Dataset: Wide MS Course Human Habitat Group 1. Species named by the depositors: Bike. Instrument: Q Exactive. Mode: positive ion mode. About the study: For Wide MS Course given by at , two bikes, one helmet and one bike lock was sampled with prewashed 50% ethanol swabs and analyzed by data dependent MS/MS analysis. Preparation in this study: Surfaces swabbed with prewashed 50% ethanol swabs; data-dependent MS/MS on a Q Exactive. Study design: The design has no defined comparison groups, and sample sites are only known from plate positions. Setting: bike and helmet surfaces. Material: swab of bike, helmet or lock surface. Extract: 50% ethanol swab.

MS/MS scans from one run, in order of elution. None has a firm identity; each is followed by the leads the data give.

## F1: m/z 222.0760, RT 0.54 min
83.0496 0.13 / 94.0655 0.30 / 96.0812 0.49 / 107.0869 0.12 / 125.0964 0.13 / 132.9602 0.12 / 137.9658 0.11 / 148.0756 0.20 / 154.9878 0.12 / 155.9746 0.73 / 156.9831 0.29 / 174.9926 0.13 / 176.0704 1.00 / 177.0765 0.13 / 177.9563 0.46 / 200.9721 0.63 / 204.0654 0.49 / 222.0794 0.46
Best ion formula, uncertain: C11H12NO4+. The call may need more than this one scan.

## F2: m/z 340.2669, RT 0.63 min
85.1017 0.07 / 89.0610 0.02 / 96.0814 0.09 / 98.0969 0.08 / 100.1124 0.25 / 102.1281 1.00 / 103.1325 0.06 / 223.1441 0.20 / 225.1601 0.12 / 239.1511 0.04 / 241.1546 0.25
Formula candidates: C20H38NOS+, score 0.20. Low-mass fragments fit 102.1281 C6H16N+, 100.1124 C6H14N+, 98.0969 C6H12N+, 96.0814 C6H10N+, 85.1017 C6H13+.

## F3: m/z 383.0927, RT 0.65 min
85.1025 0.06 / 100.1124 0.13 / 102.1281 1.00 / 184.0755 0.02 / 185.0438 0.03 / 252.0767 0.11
Formula candidates: C12H19N2O12+, score 0.23. Low-mass fragments fit 102.1281 C6H16N+, 100.1124 C6H14N+.

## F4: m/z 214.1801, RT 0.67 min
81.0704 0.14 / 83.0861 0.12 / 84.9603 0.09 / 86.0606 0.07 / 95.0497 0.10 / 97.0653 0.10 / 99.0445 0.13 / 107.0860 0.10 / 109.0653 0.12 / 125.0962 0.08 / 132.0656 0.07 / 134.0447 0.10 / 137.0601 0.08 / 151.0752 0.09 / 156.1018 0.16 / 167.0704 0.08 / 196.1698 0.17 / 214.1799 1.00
The ion is C12H24NO2+.

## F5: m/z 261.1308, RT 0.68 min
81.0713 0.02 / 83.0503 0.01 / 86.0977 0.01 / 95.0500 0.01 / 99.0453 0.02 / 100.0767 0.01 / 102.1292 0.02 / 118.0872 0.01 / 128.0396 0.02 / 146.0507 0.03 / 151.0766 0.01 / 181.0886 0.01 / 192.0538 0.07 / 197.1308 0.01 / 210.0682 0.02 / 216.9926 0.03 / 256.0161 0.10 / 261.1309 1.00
Best ion formula, uncertain: C10H22NaO6+. This ion alone may not settle the call.

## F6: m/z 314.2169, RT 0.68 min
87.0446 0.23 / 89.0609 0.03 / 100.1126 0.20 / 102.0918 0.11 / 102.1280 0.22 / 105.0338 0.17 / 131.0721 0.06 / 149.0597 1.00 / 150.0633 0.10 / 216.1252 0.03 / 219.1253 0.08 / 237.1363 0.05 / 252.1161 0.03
Best ion formula, uncertain: C13H32NO7+. The call may need more than this one scan. Estimated probability 0.65.
Peak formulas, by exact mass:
149.0597: C9H9O2+
105.0338: C7H5O+
87.0446: C4H7O2+

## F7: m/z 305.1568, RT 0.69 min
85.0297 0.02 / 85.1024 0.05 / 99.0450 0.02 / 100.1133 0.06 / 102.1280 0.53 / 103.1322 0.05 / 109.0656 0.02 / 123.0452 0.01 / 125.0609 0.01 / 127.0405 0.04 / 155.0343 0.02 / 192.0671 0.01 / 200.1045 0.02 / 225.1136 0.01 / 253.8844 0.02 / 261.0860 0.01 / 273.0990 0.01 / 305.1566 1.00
Best ion formula, uncertain: C12H26NaO7+. This ion alone may not settle the call.

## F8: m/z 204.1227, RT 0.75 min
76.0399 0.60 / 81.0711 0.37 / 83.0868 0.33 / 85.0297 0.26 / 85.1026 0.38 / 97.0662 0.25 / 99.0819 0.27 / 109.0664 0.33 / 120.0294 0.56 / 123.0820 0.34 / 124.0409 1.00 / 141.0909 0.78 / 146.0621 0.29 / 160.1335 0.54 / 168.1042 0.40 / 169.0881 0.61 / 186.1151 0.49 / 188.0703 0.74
The ion is C9H18NO4+.

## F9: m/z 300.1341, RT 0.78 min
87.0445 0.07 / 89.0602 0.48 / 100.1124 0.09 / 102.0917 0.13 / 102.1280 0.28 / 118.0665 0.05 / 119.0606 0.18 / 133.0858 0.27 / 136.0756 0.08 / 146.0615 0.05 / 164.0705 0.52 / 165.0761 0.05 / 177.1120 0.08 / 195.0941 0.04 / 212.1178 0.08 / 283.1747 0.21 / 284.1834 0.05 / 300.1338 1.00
Best ion formula, uncertain: C16H18N3O3+. Estimated probability 0.64.
Peak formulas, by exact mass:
300.1338: C16H18N3O3+ (precursor)
212.1178: C13H14N3+ (loss of C3H4O3)
164.0705: C9H10NO2+
136.0756: C8H10NO+
119.0606: C7H7N2+
102.0917: C5H12NO+
87.0445: C4H7O2+

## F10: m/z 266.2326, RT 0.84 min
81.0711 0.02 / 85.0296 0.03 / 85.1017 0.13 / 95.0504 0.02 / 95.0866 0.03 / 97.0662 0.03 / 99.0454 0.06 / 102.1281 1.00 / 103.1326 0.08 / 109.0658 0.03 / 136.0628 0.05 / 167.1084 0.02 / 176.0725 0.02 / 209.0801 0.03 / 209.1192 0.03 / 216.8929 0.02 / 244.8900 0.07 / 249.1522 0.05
Low-mass fragments fit 102.1281 C6H16N+.

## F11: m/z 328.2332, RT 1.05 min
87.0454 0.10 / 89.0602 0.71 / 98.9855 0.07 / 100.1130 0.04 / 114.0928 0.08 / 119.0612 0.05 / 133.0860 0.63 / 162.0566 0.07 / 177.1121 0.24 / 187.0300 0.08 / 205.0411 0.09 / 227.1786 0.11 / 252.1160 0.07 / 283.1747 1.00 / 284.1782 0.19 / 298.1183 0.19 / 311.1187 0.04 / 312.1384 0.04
Likely formula C14H30O7 ([M+NH4]+, ion C14H34NO7+). A better scan would help confirm this. Estimated probability 0.72.
Peak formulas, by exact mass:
283.1747: C12H27O7+ (loss of C2H7N)
177.1121: C8H17O4+
133.0860: C6H13O3+
89.0602: C4H9O2+
Possible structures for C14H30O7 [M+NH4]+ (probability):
CCOCCOCCOCCOCCOCCOCCO: 22%
CCC(O)COCCOCCOCCOCCOCCO: 4%
something else: 74%

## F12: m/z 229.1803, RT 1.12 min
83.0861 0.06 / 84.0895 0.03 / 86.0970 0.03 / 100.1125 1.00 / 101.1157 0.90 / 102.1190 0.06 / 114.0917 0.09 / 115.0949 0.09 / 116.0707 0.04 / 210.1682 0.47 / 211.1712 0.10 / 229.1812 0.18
Low-mass fragments fit 83.0861 C6H11+.

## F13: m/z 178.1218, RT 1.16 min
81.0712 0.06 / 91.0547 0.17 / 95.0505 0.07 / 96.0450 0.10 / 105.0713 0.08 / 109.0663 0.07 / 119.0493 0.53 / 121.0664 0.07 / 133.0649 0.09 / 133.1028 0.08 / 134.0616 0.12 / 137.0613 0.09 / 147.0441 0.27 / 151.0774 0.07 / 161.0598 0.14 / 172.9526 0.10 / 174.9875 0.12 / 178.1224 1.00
Best ion formula, uncertain: C11H16NO+. A better scan would help confirm this.

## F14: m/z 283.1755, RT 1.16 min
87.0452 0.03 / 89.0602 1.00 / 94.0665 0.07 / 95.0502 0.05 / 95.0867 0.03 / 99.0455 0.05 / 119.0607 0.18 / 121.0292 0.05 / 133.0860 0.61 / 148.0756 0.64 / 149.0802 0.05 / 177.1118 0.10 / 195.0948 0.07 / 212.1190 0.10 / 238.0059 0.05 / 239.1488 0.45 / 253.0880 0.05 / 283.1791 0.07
[M+H]+ of C12H26O7; best candidate, uncertain: Hexaethylene glycol, OCCOCCOCCOCCOCCOCCO. Estimated probability 0.58.
Peak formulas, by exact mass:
239.1488: C10H23O6+ (loss of C2H4O)
177.1118: C8H17O4+
133.0860: C6H13O3+
121.0292: C7H5O2+
95.0502: C6H7O+
89.0602: C4H9O2+
Possible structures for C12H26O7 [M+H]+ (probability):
Hexaethylene glycol, OCCOCCOCCOCCOCCOCCO: 58%
something else: 42%

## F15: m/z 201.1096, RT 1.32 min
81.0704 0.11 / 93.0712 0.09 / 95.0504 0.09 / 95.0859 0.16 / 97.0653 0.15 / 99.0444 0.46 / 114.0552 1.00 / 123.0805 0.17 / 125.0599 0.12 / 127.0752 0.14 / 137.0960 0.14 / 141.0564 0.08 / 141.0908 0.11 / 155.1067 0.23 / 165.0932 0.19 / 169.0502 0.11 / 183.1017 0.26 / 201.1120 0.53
Low-mass fragments fit 127.0752 C7H11O2+, 125.0599 C7H9O2+.
